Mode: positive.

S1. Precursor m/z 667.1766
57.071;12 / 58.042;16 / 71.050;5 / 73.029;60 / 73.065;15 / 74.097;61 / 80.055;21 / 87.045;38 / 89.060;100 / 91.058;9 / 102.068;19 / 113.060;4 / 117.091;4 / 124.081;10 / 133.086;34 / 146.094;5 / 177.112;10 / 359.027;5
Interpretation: Low-mass fragments fit 133.086 C6H13O3+, 89.060 C4H9O2+, 87.045 C4H7O2+, 74.097 C4H12N+, 73.065 C4H9O+, 73.029 C3H5O2+, 71.050 C4H7O+, 57.071 C4H9+. RT 7.6 min.

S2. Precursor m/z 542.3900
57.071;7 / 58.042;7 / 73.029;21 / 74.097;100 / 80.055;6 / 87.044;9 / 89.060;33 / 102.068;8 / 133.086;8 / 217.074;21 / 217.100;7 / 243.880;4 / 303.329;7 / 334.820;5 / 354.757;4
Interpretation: Tentative composition C26H56NO10+. This spectrum alone may not be enough to confirm it. Confidence 0.58. RT 7.6 min.
Fragment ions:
57.071: C4H9+
73.029: C3H5O2+
87.044: C4H7O2+
89.060: C4H9O2+
133.086: C6H13O3+

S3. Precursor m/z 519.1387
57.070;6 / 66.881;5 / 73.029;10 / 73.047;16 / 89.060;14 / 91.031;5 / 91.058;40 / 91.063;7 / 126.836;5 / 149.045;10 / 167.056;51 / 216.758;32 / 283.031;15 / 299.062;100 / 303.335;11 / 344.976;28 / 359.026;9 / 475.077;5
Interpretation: Reads as siloxane background ion. Confidence 0.95. RT 7.7 min.

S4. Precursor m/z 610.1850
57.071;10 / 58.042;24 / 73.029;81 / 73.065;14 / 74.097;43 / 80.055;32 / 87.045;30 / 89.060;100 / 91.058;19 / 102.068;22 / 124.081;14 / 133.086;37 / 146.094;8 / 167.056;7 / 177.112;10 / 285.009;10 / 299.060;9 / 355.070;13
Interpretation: Low-mass fragments fit 133.086 C6H13O3+, 89.060 C4H9O2+, 87.045 C4H7O2+, 74.097 C4H12N+, 73.065 C4H9O+, 73.029 C3H5O2+. RT 7.7 min.

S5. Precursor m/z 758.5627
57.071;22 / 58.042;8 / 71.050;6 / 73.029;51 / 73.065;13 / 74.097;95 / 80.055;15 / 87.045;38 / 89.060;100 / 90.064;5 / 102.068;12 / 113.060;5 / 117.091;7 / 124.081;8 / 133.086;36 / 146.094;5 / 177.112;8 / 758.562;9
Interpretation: Tentative composition C38H80NO13+. This spectrum alone may not be enough to confirm it. Confidence 0.56. RT 7.7 min.
Fragment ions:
57.071: C4H9+
71.050: C4H7O+
73.029: C3H5O2+
73.065: C4H9O+
87.045: C4H7O2+
89.060: C4H9O2+
113.060: C6H9O2+
117.091: C6H13O2+
133.086: C6H13O3+
177.112: C8H17O4+
758.562: C38H80NO13+ precursor

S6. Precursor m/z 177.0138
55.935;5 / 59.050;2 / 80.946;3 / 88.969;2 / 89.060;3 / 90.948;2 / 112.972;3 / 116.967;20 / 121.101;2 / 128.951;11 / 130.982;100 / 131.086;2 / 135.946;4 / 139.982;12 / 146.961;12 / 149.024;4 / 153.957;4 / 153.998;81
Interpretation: Reads as inorganic or metal-containing ion. Confidence 0.80. RT 7.7 min.

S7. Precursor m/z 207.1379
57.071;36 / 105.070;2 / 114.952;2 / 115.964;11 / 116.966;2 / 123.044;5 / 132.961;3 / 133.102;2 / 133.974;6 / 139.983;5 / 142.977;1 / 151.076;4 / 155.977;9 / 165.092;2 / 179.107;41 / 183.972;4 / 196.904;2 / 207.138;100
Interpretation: C13H19O2+; most likely C13H18O2 as [M+H]+. No structure assigned. Confidence 0.90. RT 7.7 min.
Fragment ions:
57.071: C4H9+
123.044: C7H7O2+ (C6H12 lost)
151.076: C9H11O2+ (C4H8 lost)
165.092: C10H13O2+ (C3H6 lost)
179.107: C11H15O2+ (C2H4 lost)
207.138: C13H19O2+ precursor
Possible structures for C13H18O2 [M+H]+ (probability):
ethyl 4-tert-butylbenzoate, CCOC(=O)c1ccc(C(C)(C)C)cc1 (0.21)
ethyl 3-tert-butylbenzoate, CCOC(=O)c1cccc(C(C)(C)C)c1 (0.04)
not listed (0.75)

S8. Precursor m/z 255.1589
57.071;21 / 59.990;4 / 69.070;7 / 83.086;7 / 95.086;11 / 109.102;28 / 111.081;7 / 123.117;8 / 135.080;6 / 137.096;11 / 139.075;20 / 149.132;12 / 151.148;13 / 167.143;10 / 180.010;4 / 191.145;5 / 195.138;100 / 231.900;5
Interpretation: C14H23O4+; most likely C14H22O4 as [M+H]+. No structure assigned. Confidence 0.89. RT 7.8 min.
Fragment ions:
57.071: C4H9+
69.070: C5H9+
83.086: C6H11+
95.086: C7H11+
109.102: C8H13+
111.081: C7H11O+
123.117: C9H15+
135.080: C9H11O+
137.096: C9H13O+
139.075: C8H11O2+
149.132: C11H17+
151.148: C11H19+
195.138: C12H19O2+ (C2H4O2 lost)

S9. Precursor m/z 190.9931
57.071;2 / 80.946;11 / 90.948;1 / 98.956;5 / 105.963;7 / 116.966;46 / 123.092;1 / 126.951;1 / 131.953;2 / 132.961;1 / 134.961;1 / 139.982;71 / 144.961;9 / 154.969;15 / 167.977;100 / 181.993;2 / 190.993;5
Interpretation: Reads as inorganic or metal-containing ion. Confidence 0.80. RT 7.8 min.

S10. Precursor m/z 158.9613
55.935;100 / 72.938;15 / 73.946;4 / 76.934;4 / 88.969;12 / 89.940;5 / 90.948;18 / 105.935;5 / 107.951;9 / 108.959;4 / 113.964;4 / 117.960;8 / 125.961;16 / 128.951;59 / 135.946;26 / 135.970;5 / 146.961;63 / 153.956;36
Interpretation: Reads as inorganic or metal-containing ion. Confidence 0.80. RT 7.8 min.

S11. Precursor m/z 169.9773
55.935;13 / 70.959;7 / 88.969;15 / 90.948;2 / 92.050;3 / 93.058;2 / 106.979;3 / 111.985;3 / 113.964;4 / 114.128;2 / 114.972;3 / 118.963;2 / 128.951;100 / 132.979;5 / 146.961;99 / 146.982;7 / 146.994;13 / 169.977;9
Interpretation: Reads as inorganic or metal-containing ion. Confidence 0.80. RT 7.9 min.

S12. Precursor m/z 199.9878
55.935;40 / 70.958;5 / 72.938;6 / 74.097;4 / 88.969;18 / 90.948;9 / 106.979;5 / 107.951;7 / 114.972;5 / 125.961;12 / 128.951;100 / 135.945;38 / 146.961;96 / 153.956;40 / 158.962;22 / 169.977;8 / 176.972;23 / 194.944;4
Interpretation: Reads as inorganic or metal-containing ion. Confidence 0.80. RT 7.9 min.

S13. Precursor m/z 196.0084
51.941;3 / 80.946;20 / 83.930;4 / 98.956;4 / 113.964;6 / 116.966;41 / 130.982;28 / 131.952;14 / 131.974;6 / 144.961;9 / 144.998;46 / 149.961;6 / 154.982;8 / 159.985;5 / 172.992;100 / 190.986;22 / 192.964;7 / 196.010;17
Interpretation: Reads as inorganic or metal-containing ion. Confidence 0.80. RT 8.0 min.

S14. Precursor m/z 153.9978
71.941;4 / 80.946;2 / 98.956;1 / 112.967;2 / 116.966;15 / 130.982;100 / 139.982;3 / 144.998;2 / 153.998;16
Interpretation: Reads as inorganic or metal-containing ion. Confidence 0.80. RT 8.0 min.

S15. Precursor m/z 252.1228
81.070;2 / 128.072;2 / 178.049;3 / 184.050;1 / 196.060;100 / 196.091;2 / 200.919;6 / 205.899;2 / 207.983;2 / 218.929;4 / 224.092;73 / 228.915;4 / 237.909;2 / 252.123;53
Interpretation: [M+H]+ of C13H17NO4, probably CCOC(=O)c1cc(C(=O)OCC)c(C)nc1C. Class: Pyridines and derivatives. Confidence 0.73. RT 8.1 min.
Fragment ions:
196.060: C9H10NO4+ (C4H8 lost)
224.092: C11H14NO4+ (C2H4 lost)
252.123: C13H18NO4+ precursor
Possible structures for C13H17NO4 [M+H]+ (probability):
CCOC(=O)c1cc(C(=O)OCC)c(C)nc1C (0.73)
diethyl 2-ethylpyridine-3,5-dicarboxylate, CCOC(=O)c1cnc(CC)c(C(=O)OCC)c1 (0.08)
not listed (0.19)

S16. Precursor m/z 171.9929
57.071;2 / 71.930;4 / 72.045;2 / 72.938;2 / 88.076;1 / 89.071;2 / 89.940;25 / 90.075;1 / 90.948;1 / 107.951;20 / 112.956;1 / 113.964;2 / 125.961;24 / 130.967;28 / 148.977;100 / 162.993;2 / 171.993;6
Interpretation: Reads as inorganic or metal-containing ion. Confidence 0.80. RT 8.1 min.

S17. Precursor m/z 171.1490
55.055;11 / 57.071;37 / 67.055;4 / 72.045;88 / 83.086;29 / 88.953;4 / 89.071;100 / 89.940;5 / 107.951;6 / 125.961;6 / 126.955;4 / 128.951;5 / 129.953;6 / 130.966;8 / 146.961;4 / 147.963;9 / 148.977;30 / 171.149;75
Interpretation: Tentatively 3-Cyclohexyl-1,1-dimethylurea, CN(C)C(=O)NC1CCCCC1 (C9H18N2O, [M+H]+). Confidence 0.53. RT 8.1 min.
Fragment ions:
55.055: C4H7+
57.071: C4H9+
67.055: C5H7+
72.045: C3H6NO+ (C6H13N lost)
83.086: C6H11+ (C3H8N2O lost)
89.071: C3H9N2O+ (C6H10 lost)
171.149: C9H19N2O+ precursor
Possible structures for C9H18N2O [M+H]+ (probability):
3-Cyclohexyl-1,1-dimethylurea, CN(C)C(=O)NC1CCCCC1 (0.53)
not listed (0.47)

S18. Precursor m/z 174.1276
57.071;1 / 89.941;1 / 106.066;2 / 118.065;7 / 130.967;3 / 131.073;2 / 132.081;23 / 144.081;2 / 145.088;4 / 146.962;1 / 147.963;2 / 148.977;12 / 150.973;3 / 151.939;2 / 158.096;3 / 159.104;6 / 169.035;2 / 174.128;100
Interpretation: [M+H]+ of C12H15N, probably 2,2,4-Trimethyl-1,2-dihydroquinoline, CC1=CC(C)(C)Nc2ccccc21. Class: Quinolines and derivatives. Confidence 0.86. RT 8.1 min.
Fragment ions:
57.071: C4H9+
106.066: C7H8N+ (C5H8 lost)
118.065: C8H8N+ (C4H8 lost)
132.081: C9H10N+ (C3H6 lost)
144.081: C10H10N+ (C2H6 lost)
145.088: C10H11N+•
158.096: C11H12N+ (CH4 lost)
159.104: C11H13N+•
174.128: C12H16N+ precursor
Possible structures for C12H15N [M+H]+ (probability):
2,2,4-Trimethyl-1,2-dihydroquinoline, CC1=CC(C)(C)Nc2ccccc21 (0.86)
not listed (0.14)

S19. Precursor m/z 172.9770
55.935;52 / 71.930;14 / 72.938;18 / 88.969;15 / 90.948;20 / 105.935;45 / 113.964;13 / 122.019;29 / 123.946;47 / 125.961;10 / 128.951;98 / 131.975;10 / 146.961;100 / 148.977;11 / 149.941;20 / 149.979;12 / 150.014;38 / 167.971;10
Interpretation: Reads as inorganic or metal-containing ion. Confidence 0.80. RT 8.1 min.

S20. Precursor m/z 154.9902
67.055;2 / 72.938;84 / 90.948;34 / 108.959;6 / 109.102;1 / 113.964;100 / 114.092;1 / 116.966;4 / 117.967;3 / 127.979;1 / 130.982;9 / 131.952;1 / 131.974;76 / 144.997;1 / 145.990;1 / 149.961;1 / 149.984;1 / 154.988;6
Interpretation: Reads as inorganic or metal-containing ion. Confidence 0.80. RT 8.2 min.

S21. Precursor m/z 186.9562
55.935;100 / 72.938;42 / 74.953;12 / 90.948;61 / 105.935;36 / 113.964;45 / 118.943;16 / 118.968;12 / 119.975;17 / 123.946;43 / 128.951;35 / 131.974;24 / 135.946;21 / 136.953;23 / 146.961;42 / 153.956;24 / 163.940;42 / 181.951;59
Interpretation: Reads as inorganic or metal-containing ion. Confidence 0.80. RT 8.2 min.

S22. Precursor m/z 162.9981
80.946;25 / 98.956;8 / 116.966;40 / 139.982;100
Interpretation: Reads as inorganic or metal-containing ion. Confidence 0.80. RT 8.3 min.

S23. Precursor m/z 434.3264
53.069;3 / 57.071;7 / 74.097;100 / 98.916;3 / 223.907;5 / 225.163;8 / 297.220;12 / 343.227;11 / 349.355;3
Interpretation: Low-mass fragments fit 74.097 C4H12N+. Candidate ion formulas, none certain: C26H44NO4+ (score 0.45, explains 34%). RT 8.3 min.

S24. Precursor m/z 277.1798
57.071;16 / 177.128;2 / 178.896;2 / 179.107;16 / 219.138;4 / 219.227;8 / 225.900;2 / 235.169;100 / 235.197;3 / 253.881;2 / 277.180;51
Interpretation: [M+H]+ of C17H24O3; a weak lead is (2,6-ditert-butyl-4-formylphenyl) acetate, CC(=O)Oc1c(C(C)(C)C)cc(C=O)cc1C(C)(C)C or something close to it. Confidence 0.51. RT 8.4 min.
Fragment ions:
57.071: C4H9+
179.107: C11H15O2+ (C6H10O lost)
235.169: C15H23O2+ (C2H2O lost)
277.180: C17H25O3+ precursor
Possible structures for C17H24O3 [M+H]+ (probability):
(2,6-ditert-butyl-4-formylphenyl) acetate, CC(=O)Oc1c(C(C)(C)C)cc(C=O)cc1C(C)(C)C (0.23)
(2,4-ditert-butyl-6-formylphenyl) acetate, CC(=O)Oc1c(C=O)cc(C(C)(C)C)cc1C(C)(C)C (0.05)
(3,6-ditert-butyl-2-formylphenyl) acetate, CC(=O)Oc1c(C(C)(C)C)ccc(C(C)(C)C)c1C=O (0.03)
CC(=O)OC=C1C=C(C(C)(C)C)C(=O)C(C(C)(C)C)=C1 (0.03)
not listed (0.66)

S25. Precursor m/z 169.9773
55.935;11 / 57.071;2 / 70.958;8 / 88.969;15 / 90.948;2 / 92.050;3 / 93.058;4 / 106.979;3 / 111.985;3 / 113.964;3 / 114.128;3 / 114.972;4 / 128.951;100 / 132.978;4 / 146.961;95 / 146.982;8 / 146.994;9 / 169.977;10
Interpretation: Reads as inorganic or metal-containing ion. Confidence 0.80. RT 8.4 min.

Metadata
Instrument: Q Exactive HF
Run type: blank
Dataset: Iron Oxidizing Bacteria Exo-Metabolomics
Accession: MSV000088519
